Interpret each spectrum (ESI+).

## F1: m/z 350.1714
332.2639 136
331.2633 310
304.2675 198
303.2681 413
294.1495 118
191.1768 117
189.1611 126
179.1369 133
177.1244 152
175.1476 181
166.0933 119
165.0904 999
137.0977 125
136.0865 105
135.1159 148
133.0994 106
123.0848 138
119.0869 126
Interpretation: Tentative composition C20H25NNaO3+. Another ion of the same compound would help confirm this. RT 511 s.

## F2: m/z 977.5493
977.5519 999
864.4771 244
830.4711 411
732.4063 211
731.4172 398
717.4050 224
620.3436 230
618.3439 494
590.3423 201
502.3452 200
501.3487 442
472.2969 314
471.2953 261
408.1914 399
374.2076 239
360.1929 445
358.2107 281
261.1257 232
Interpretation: C51H77N8O9S+; most likely C51H76N8O9S as [M+H]+. No structure assigned. Estimated probability 0.75. RT 512 s.
Structure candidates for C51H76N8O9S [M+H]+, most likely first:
CCC(C)C1N=C(O)C(Cc2ccccc2)N=C(O)C(CC(C)C)N=C(O)C2CCCN2C(=O)C(Cc2ccccc2)N=C(O)C(C(C)C)N=C(O)C(CC(C)C)N=C(O)C(CC[S+](C)[O-])N=C1O 43%
Cyclolinopeptide E, CCC(C)C1NC(=O)C(Cc2ccccc2)NC(=O)C(C(C)CC)NC(=O)C2CCCN2C(=O)C(Cc2ccccc2)NC(=O)C(C(C)C)NC(=O)C(C(C)CC)NC(=O)C(CC[S+](C)[O-])NC1=O 18%
something else 39%

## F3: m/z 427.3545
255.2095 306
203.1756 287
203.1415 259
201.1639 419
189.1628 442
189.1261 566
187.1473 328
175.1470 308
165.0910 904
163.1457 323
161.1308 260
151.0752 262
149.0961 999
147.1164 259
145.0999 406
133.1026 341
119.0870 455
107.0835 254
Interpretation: Tentative composition C29H47O2+. Estimated probability 0.83. RT 513 s.
Peaks:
147.1164: C11H15+
149.0961: C10H13O+
151.0752: C9H11O2+
165.0910: C10H13O2+
175.1470: C13H19+
187.1473: C14H19+
189.1261: C13H17O+
189.1628: C14H21+
201.1639: C15H21+
203.1415: C14H19O+
255.2095: C19H27+

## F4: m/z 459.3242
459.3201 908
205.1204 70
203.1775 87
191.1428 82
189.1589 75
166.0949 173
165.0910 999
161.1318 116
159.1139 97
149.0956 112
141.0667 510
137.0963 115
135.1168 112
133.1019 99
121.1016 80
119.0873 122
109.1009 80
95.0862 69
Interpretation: By mass alone: 135.1168 C10H15+, 133.1019 C10H13+, 121.1016 C9H13+, 109.1009 C8H13+, 95.0862 C7H11+. Formula: undetermined. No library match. RT 515 s.

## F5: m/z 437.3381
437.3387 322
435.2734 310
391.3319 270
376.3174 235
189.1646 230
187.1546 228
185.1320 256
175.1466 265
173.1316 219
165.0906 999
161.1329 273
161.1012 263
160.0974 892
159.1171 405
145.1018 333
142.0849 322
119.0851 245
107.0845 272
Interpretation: Ion formula C30H45O2+; adduct and structure open. A better scan would help confirm this. Much of the strong signal is not assigned to this ion. RT 524 s.

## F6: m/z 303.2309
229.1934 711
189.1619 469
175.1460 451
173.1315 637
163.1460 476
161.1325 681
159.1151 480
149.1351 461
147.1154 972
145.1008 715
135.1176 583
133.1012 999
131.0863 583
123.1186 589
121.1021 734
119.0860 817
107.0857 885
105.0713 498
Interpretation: Ion formula C20H31O2+; adduct and structure open. RT 529 s.

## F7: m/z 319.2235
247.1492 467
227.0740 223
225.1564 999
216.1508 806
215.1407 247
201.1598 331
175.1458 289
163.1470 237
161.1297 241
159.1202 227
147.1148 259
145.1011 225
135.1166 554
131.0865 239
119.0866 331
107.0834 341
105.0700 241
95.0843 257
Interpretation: By mass alone: 135.1166 C10H15+, 131.0865 C10H11+, 119.0866 C9H11+, 105.0700 C8H9+. Formula: undetermined. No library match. RT 531 s.

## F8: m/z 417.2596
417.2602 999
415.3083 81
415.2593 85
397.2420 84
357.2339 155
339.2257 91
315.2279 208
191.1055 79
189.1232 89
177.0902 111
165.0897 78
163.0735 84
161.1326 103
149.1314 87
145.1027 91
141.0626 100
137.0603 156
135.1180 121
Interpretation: Tentative composition C23H38NaO5+. Estimated probability 0.51. RT 550 s.
Peaks:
135.1180: C10H15+
137.0603: C8H9O2+
149.1314: C11H17+
161.1326: C12H17+
163.0735: C8H12NaO2+
165.0897: C8H14NaO2+
177.0902: C11H13O2+
315.2279: C19H32NaO2+
417.2602: C23H38NaO5+ (precursor)

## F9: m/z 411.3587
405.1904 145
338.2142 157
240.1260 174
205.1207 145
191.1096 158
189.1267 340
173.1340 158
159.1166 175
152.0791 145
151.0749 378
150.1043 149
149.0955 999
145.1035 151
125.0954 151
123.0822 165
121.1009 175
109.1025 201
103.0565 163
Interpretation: Tentative composition C29H47O+. A better scan would help confirm this. RT 559 s.

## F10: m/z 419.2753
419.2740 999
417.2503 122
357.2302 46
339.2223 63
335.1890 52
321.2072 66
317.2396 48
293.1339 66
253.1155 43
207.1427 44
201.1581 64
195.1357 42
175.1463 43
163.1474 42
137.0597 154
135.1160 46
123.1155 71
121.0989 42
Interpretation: Formula: undetermined. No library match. RT 573 s.

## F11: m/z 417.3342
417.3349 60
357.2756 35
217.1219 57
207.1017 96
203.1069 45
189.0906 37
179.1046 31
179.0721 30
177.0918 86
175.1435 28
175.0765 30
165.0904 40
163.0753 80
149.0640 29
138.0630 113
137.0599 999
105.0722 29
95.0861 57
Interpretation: Tentative composition C27H45O3+. Estimated probability 0.88. RT 583 s.
Peaks:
95.0861: C7H11+
137.0599: C8H9O2+
163.0753: C10H11O2+
165.0904: C10H13O2+
177.0918: C11H13O2+
203.1069: C13H15O2+
207.1017: C12H15O3+
217.1219: C14H17O2+
417.3349: C27H45O3+ (precursor)

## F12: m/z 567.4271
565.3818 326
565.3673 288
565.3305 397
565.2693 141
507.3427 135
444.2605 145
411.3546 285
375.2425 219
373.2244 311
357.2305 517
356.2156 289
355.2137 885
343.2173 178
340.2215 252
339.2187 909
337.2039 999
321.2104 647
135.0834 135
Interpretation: Formula: undetermined. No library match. RT 618 s.

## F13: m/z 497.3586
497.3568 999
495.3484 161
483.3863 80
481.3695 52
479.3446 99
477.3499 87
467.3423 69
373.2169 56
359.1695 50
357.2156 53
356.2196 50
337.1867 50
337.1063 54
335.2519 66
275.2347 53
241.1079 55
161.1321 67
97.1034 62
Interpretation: Tentative composition C30H50NaO4+. RT 634 s.

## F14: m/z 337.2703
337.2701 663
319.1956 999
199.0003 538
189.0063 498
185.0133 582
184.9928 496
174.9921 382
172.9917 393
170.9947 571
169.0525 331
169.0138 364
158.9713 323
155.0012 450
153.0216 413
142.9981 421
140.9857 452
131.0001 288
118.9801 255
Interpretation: Ion formula C19H38NaO3+; adduct and structure open. Another ion of the same compound would help confirm this. Much of the strong signal is not assigned to this ion. RT 658 s.

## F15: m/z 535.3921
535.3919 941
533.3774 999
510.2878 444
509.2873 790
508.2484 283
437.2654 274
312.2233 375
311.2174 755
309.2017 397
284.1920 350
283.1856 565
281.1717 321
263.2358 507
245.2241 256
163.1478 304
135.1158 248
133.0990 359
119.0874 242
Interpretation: By mass alone: 163.1478 C12H19+. Formula: undetermined. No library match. RT 673 s.

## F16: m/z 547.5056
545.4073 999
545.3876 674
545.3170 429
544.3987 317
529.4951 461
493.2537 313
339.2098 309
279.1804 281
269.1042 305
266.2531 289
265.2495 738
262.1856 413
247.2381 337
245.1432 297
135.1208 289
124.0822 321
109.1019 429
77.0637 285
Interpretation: Tentative composition C36H67O3+. Another ion of the same compound would help confirm this. Much of the strong signal is not assigned to this ion. RT 690 s.

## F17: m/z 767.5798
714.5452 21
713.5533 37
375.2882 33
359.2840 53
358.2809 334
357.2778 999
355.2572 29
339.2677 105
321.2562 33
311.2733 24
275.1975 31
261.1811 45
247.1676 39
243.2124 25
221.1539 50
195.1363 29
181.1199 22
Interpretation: [M+H]+ of C48H78O7; a weak lead is CC(CCC(=O)OC1CCC2(C)C(CCC3C2CC(O)C2(C)C(C(C)CCC(=O)O)CCC32)C1)C1CCC2C3CCC4CC(O)CCC4(C)C3CC(O)C12C or something close to it. Class: Steroids and steroid derivatives. Estimated probability 0.52. RT 714 s.
Structure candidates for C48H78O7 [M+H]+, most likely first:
CC(CCC(=O)OC1CCC2(C)C(C1)CC(O)C1C2CCC2(C)C(C(C)CCC(=O)O)CCC12)C1CCC2C3C(O)CC4CC(O)CCC4(C)C3CCC12C 12%
CC(CCC(=O)OC1CCC2(C)C(CCC3C2CC(O)C2(C)C(C(C)CCC(=O)O)CCC32)C1)C1CCC2C3CCC4CC(O)CCC4(C)C3CC(O)C12C 8%
CC(CCC(=O)O)C1CCC2C3C(O)CC4CC(OC(=O)CCC(C)C5CCC6C7CCC8CC(O)CCC8(C)C7CC(O)C56C)CCC4(C)C3CCC12C 3%
CC(CCC(=O)OC1CCC2(C)C(C1)CC(O)C1C2CCC2(C)C(C(C)CCC(=O)O)CCC12)C1CCC2C3CC(O)C4CC(O)CCC4(C)C3CCC12C 3%
CC(CCC(=O)OC1CC2CC(O)CCC2(C)C2CCC3(C)C(C(C)CCC(=O)O)CCC3C12)C1CCC2C3C(O)CC4CC(O)CCC4(C)C3CCC12C 3%
something else 71%
Peaks:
221.1539: C14H21O2+
339.2677: C24H35O+
357.2778: C24H37O2+

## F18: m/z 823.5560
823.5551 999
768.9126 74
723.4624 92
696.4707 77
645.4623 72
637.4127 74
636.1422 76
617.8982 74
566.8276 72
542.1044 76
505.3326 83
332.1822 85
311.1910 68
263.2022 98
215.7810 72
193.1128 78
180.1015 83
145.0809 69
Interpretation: Tentative composition C48H81NaO7P+. Another ion of the same compound would help confirm this. RT 729 s.

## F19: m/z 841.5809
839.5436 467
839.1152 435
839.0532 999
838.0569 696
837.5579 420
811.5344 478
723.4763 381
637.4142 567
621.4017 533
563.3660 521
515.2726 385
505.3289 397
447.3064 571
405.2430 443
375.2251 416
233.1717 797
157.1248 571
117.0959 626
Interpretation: Tentative composition C46H83NO10P+. What was isolated is the M+1 isotope of that ion. RT 742 s.

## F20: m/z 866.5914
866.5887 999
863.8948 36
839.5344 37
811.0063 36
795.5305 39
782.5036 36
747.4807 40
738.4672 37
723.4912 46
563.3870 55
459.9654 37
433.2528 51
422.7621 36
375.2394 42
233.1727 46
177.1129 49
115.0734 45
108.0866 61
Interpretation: Tentative composition C46H86NNaO10P+. Another ion of the same compound would help confirm this. Estimated probability 0.64. RT 775 s.
Peaks:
375.2394: C19H35O7+
738.4672: C38H70NNaO9P+
782.5036: C41H76NaO10P+•
866.5887: C46H86NNaO10P+ (precursor)

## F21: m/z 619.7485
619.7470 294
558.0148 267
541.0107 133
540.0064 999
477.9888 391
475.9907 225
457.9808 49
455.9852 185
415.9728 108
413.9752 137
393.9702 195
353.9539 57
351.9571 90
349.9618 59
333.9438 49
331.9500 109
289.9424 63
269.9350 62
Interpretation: Reads as inorganic or metal-containing ion. Estimated probability 0.80. RT 781 s.

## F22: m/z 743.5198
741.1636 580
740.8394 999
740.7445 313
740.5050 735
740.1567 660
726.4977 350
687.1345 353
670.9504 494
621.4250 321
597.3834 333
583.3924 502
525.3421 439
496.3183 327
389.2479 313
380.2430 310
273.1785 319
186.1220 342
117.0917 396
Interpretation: Losses from the precursor: NH3 to 726.4977. By mass alone: 117.0917 C6H13O2+. Formula: undetermined. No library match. RT 874 s.

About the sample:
Sample origin: Homo sapiens
Mass spectrometer: maXis
Study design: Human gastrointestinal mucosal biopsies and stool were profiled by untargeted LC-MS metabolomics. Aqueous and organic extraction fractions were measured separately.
Method: aqueous extract, maXis
Material: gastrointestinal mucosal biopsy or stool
Title: Human dataset
